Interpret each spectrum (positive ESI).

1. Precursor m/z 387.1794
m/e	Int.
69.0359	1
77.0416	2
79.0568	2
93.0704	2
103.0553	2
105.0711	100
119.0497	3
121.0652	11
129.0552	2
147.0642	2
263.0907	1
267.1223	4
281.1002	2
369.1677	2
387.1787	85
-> Ion C22H27O6+, likely [M+H]+ of C22H26O6; structure open. This scan alone may not settle the call. (p = 0.76). RT 28 s.
Candidates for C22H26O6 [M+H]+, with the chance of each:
- 40% Cc1ccc(C2OC3COC(c4ccc(C)cc4)OC3C(C(O)CO)O2)cc1
- 3% Cc1ccccc1C1(C)OC2COC(c3ccccc3)OC2C(C(O)CO)O1
- 3% Cc1ccc(C2OCC(C3OC(c4ccc(C)cc4)OC3C(O)CO)O2)cc1
- 54% none of these
Peak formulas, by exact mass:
- 105.0711 = C8H9+
- 121.0652 = C8H9O+
- 387.1787 = C22H27O6+ (precursor)

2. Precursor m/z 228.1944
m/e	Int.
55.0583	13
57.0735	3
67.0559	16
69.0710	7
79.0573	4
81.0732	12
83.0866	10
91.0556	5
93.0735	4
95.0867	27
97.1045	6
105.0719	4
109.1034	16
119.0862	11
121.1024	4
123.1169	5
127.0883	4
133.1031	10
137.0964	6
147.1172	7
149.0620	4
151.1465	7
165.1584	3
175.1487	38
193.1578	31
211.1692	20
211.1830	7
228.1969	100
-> Composition C13H26NO2+; not identified further. This scan alone may not settle the call. RT 30 s.

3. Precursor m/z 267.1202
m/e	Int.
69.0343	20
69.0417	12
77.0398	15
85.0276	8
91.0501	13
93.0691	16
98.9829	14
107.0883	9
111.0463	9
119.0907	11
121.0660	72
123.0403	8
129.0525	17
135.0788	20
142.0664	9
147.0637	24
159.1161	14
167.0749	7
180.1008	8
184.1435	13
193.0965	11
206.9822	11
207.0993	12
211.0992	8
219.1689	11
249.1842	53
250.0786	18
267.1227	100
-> Tentative composition C14H19O5+. This scan alone may not settle the call. RT 31 s.

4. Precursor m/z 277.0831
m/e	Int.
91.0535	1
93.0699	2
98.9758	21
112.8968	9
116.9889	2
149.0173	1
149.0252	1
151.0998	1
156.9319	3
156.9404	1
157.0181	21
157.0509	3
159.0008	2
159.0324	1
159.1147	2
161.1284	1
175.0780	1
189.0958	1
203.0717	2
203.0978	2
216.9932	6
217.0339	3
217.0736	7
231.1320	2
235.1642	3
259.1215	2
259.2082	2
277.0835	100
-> Small ions: 93.0699 C7H9+, 91.0535 C7H7+. RT 31 s.

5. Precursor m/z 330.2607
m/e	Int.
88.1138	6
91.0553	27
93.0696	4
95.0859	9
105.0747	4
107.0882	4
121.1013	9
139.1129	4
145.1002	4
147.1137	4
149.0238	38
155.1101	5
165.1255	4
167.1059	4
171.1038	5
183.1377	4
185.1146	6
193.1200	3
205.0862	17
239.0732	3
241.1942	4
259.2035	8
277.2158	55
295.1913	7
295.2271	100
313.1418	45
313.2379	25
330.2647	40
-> Ion C18H36NO4+, likely [M+NH4]+ of C18H32O4; structure open. This scan alone may not settle the call. (p = 0.74). RT 31 s.
Peak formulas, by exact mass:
- 91.0553 = C7H7+
- 95.0859 = C7H11+
- 121.1013 = C9H13+
- 183.1377 = C11H19O2+ loss of C7H17NO2
- 277.2158 = C18H29O2+ loss of 2 H2O + NH3
- 295.2271 = C18H31O3+ loss of H2O + NH3
- 313.2379 = C18H33O4+ loss of NH3
- 330.2647 = C18H36NO4+ (precursor)

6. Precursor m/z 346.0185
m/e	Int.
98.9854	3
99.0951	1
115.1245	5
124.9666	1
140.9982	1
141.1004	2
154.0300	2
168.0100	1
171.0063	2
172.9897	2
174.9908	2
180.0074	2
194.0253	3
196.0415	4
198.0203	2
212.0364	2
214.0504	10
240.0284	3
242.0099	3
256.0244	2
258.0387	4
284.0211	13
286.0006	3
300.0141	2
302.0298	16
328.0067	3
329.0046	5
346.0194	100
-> Reads as metal adduct ion. (p = 0.65). RT 31 s.

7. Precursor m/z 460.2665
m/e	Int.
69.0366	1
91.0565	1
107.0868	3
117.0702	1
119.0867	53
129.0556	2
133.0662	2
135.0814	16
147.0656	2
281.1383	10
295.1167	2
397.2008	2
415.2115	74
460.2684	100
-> Tentative composition C26H38NO6+. (p = 0.59). RT 32 s.
Peak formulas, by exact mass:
- 119.0867 = C9H11+
- 135.0814 = C9H11O+
- 281.1383 = C15H21O5+ loss of C11H17NO
- 415.2115 = C24H31O6+ loss of C2H7N
- 460.2684 = C26H38NO6+ (precursor)

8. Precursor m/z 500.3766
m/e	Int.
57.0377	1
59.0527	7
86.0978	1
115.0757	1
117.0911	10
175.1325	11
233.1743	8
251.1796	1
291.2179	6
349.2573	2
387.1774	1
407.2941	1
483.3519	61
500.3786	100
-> Tentatively PPG (8), CC(O)COC(C)COC(C)COC(C)COC(C)COC(C)COC(C)COC(C)CO or a related isomer (C24H50O9, [M+NH4]+). Likely class: Organooxygen compounds. (p = 0.68). RT 32 s.
Candidates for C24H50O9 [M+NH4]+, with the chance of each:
- 20% PPG (8), CC(O)COC(C)COC(C)COC(C)COC(C)COC(C)COC(C)COC(C)CO
- 7% CC(O)COC(C)COC(C)COC(C)COCC(C)OCC(C)OCC(C)OCC(C)O
- 6% OCCCOCCCOCCCOCCCOCCCOCCCOCCCOCCCO
- 67% none of these
Peak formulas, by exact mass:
- 117.0911 = C6H13O2+
- 175.1325 = C9H19O3+
- 233.1743 = C12H25O4+
- 483.3519 = C24H51O9+ loss of NH3
- 500.3786 = C24H54NO9+ (precursor)

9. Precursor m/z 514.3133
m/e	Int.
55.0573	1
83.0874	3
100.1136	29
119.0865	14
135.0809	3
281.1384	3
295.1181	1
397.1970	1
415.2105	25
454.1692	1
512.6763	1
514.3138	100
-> Small ions: 135.0809 C9H11O+, 119.0865 C9H11+. RT 32 s.

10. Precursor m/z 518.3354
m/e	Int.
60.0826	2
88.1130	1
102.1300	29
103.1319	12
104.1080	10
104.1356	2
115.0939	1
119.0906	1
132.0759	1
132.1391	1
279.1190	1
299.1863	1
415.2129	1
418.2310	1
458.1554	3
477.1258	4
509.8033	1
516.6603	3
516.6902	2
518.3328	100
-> Small ions: 104.1080 C5H14NO+, 88.1130 C5H14N+. Often a marker: 104.1080 (choline); isomers are possible. RT 33 s.

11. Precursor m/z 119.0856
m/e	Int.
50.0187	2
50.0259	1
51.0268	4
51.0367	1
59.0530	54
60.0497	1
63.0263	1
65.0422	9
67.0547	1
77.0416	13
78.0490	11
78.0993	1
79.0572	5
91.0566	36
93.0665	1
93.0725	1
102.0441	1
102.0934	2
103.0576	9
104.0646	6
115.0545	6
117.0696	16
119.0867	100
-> Composition C9H11+; not identified further. Possibly formed in the source. RT 36 s.

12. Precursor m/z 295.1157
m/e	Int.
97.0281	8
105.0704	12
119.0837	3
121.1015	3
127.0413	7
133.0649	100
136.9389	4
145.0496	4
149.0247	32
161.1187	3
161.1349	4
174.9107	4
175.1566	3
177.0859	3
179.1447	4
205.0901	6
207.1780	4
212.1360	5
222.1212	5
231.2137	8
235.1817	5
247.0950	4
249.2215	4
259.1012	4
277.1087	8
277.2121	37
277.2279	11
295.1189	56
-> Ion C15H19O6+, likely [M+H]+ of C15H18O6; structure open. This scan alone may not settle the call. (p = 0.72). RT 36 s.
Peak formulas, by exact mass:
- 97.0281 = C5H5O2+ loss of C10H14O4
- 105.0704 = C8H9+ loss of C7H10O6
- 133.0649 = C9H9O+ loss of C6H10O5
- 277.1087 = C15H17O5+ loss of H2O
- 295.1189 = C15H19O6+ (precursor)

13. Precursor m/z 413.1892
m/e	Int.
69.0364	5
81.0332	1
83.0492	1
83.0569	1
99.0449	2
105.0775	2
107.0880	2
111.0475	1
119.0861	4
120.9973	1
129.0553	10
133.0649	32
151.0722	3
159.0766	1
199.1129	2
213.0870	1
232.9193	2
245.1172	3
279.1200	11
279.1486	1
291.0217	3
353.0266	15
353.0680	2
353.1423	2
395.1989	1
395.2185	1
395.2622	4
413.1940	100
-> Small ions: 129.0553 C6H9O3+, 119.0861 C9H11+, 99.0449 C5H7O2+. RT 36 s.

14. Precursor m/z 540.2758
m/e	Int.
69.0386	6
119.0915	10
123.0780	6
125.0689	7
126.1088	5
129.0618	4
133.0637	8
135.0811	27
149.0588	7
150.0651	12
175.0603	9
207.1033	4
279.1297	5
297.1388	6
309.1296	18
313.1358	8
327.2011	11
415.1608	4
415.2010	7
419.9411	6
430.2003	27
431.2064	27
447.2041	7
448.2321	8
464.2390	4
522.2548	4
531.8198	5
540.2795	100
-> Small ions: 135.0811 C9H11O+. RT 37 s.

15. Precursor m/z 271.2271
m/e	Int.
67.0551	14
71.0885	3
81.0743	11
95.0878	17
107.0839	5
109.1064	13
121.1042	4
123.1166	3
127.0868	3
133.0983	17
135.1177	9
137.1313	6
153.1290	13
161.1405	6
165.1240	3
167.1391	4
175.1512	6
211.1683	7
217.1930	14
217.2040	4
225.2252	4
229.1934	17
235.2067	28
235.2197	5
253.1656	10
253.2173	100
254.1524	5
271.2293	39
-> Ion C16H31O3+, likely [M+H]+ of C16H30O3; structure open. This scan alone may not settle the call. (p = 0.80). RT 38 s.
Peak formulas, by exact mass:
- 67.0551 = C5H7+
- 135.1177 = C10H15+ loss of C6H16O3
- 235.2067 = C16H27O+ loss of 2 H2O
- 253.2173 = C16H29O2+ loss of H2O
- 271.2293 = C16H31O3+ (precursor)

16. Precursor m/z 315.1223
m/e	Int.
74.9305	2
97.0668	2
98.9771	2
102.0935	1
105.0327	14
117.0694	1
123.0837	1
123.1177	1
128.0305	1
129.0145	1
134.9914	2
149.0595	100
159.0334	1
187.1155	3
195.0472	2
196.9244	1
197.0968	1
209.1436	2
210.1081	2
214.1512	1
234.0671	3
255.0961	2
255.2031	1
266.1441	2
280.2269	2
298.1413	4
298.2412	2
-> Tentatively Diethylene glycol dibenzoate, O=C(OCCOCCOC(=O)c1ccccc1)c1ccccc1 (C18H18O5, [M+H]+). This scan alone may not settle the call. (p = 0.53). RT 38 s.
Candidates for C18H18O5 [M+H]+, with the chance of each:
- 53% Diethylene glycol dibenzoate, O=C(OCCOCCOC(=O)c1ccccc1)c1ccccc1
- 47% none of these
Peak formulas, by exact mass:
- 149.0595 = C9H9O2+ loss of C9H10O3

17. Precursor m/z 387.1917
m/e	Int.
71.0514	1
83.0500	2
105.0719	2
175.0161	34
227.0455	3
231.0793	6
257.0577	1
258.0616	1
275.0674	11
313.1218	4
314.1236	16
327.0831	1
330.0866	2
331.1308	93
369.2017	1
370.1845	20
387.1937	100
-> Tentative composition C21H27N2O5+. This scan alone may not settle the call. (p = 0.63). RT 43 s.
Peak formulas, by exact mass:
- 275.0674 = C13H11N2O5+ loss of C8H16
- 331.1308 = C17H19N2O5+ loss of C4H8
- 387.1937 = C21H27N2O5+ (precursor)

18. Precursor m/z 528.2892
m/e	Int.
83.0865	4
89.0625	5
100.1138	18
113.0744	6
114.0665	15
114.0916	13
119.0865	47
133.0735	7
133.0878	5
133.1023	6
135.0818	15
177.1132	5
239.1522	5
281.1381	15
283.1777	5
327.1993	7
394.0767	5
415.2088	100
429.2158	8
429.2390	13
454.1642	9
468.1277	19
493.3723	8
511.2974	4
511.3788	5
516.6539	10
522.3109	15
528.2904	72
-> Small ions: 133.1023 C10H13+, 119.0865 C9H11+. RT 44 s.

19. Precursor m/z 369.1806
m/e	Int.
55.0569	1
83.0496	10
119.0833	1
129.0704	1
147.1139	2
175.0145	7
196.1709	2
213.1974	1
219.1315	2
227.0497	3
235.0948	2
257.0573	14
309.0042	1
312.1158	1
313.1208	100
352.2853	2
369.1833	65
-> Precursor loses C4H8 to 313.1208. Small ions: 83.0496 C5H7O+. RT 46 s.

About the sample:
Species: Rattus norvegicus
Material: plasma
Time: 126 week of age
Method: RP LC-QTOF
Sex: Male
Treatment: untrained control
Strain: high capacity runner (HCR)
Data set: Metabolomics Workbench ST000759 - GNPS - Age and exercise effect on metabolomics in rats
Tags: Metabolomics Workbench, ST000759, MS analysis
